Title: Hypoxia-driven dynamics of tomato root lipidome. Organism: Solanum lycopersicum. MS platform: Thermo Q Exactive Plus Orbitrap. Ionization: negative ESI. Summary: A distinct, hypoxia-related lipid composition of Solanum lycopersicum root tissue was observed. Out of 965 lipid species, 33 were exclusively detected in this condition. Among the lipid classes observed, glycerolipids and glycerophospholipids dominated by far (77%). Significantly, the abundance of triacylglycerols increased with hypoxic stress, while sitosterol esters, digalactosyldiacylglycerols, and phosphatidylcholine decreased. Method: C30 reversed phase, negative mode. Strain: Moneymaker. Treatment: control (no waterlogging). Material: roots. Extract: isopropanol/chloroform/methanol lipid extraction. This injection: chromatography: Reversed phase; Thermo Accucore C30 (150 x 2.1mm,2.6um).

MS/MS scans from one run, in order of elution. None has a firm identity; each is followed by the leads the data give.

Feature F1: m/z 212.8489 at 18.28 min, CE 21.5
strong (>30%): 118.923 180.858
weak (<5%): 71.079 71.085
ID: Reads as inorganic or metal-containing ion. The spectrum may be mixed.

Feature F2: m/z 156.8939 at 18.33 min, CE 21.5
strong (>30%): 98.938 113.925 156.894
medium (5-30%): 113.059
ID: Reads as inorganic or metal-containing ion. The spectrum may be mixed.

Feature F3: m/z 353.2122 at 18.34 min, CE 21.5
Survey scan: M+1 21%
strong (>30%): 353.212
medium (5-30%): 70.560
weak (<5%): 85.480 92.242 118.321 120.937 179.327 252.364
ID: Best ion formula, uncertain: C23H29O3-. A better scan would help confirm this.

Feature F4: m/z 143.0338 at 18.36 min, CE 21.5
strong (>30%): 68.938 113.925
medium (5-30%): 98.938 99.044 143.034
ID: Reads as inorganic or metal-containing ion. A better scan would help confirm this. The spectrum may be mixed.

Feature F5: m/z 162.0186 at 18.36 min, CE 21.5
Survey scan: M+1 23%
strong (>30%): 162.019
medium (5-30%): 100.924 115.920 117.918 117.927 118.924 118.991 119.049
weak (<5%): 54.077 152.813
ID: Reads as inorganic or metal-containing ion.

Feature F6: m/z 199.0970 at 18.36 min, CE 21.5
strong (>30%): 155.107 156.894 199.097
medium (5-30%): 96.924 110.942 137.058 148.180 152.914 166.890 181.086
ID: Neutral losses: CO2 to 155.107. No confident formula. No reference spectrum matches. The spectrum may be mixed.

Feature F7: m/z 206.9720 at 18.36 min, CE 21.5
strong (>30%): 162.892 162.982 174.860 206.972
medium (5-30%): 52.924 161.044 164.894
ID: Reads as inorganic or metal-containing ion. The spectrum may be mixed.

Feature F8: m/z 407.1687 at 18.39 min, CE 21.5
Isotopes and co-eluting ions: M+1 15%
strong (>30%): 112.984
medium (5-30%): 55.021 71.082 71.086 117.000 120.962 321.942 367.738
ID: Ion formula C19H26F3O6-; adduct and structure open. This ion alone may not settle the call.
